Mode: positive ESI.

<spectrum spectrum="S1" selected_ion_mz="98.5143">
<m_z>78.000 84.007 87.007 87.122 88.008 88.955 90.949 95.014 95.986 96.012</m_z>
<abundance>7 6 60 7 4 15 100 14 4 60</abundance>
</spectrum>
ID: No annotation. RT = 7.0 min

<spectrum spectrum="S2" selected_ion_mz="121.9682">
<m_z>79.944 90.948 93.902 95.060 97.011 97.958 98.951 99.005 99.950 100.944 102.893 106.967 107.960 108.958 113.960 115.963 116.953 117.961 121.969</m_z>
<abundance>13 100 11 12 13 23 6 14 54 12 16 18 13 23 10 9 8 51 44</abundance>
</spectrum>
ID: Reads as inorganic or metal-containing ion. RT = 7.0 min

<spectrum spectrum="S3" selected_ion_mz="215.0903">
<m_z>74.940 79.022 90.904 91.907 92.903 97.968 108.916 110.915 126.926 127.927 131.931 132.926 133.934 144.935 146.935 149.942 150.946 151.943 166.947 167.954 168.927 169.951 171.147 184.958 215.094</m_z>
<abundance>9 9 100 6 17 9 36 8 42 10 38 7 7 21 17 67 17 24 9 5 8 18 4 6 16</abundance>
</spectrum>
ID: Reads as inorganic or metal-containing ion. RT = 7.1 min

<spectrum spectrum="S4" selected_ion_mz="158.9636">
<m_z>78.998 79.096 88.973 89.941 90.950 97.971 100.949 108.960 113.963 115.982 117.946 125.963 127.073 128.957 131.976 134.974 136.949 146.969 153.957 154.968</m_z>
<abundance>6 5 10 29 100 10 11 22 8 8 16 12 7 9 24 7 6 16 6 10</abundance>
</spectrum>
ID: Reads as inorganic or metal-containing ion. RT = 7.1 min

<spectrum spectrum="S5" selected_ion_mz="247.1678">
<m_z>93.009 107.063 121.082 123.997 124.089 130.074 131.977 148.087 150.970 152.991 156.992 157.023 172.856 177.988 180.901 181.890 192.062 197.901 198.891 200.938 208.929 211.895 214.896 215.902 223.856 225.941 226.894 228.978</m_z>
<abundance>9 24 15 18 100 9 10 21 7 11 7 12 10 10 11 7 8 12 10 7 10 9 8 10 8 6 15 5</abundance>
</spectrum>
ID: Best ion formula, uncertain: C12H19N6+. This spectrum alone may not be enough to confirm it. Much of the strong signal is not assigned to this ion. RT = 7.1 min

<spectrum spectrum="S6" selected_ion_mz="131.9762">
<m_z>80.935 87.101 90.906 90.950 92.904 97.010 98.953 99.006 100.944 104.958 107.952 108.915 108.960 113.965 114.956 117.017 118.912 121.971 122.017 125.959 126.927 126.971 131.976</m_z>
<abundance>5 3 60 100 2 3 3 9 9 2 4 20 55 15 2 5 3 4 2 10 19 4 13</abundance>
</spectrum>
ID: Reads as inorganic or metal-containing ion. RT = 7.1 min

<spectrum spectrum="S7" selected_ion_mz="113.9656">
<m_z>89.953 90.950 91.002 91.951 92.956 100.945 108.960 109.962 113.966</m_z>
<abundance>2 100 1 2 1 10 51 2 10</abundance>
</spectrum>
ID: Reads as inorganic or metal-containing ion. RT = 7.1 min

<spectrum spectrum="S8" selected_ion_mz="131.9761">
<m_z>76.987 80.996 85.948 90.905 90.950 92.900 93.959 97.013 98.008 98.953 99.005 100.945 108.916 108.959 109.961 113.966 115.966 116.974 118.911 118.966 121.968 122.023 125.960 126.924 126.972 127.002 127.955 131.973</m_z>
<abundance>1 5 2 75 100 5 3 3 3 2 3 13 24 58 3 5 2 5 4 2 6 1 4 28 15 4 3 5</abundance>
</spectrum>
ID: Reads as inorganic or metal-containing ion. RT = 7.1 min

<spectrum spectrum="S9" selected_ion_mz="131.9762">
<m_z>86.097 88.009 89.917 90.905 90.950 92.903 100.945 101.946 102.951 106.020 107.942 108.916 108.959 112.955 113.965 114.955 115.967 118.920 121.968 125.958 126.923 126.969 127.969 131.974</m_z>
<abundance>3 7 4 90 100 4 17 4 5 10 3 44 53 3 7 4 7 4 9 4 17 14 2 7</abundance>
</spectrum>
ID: Reads as inorganic or metal-containing ion. RT = 7.2 min

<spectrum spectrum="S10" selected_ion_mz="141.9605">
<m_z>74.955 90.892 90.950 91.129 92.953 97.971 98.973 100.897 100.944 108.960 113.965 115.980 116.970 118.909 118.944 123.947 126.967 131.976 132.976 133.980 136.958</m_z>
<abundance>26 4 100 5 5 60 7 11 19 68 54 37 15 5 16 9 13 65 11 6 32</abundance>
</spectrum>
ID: Reads as inorganic or metal-containing ion. RT = 7.2 min

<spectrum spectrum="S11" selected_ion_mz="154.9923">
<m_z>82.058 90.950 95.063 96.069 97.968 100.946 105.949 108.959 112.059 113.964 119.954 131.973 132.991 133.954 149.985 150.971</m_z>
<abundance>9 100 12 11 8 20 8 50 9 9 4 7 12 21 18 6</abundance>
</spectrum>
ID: Reads as inorganic or metal-containing ion. This scan alone may not settle the call. RT = 7.2 min

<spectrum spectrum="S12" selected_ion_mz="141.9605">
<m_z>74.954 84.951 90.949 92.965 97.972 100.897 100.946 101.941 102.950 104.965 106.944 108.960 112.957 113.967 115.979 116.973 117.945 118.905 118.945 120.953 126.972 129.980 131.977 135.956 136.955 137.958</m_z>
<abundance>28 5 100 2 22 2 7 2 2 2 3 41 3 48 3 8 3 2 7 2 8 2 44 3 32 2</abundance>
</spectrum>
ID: Reads as inorganic or metal-containing ion. RT = 7.2 min

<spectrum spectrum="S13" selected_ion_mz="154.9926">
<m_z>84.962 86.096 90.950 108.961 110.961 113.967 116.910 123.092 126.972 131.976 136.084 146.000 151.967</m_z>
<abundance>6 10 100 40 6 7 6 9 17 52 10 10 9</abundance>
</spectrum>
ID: Reads as inorganic or metal-containing ion. RT = 7.2 min

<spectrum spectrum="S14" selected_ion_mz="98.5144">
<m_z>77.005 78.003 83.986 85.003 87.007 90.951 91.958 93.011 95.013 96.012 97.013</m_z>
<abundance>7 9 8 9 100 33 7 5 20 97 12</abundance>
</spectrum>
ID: No annotation. RT = 7.2 min

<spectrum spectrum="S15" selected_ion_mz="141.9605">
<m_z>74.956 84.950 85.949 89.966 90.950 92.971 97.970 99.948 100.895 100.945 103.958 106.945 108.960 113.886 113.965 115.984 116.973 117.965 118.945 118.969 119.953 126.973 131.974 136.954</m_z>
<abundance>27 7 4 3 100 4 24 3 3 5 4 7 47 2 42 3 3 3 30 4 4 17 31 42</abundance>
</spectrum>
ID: Reads as inorganic or metal-containing ion. RT = 7.3 min

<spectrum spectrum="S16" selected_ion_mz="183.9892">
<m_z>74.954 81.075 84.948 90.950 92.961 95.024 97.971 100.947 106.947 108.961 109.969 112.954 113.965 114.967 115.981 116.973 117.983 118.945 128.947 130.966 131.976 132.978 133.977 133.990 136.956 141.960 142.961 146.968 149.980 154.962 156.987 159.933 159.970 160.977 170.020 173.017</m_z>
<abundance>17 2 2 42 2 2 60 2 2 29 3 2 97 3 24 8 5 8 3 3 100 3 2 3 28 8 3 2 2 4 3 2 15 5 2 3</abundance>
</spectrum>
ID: Reads as inorganic or metal-containing ion. RT = 7.3 min

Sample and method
Listed for the study as a whole: Mus musculus, Trypanosoma cruzi
Instrument: maXis
Preparation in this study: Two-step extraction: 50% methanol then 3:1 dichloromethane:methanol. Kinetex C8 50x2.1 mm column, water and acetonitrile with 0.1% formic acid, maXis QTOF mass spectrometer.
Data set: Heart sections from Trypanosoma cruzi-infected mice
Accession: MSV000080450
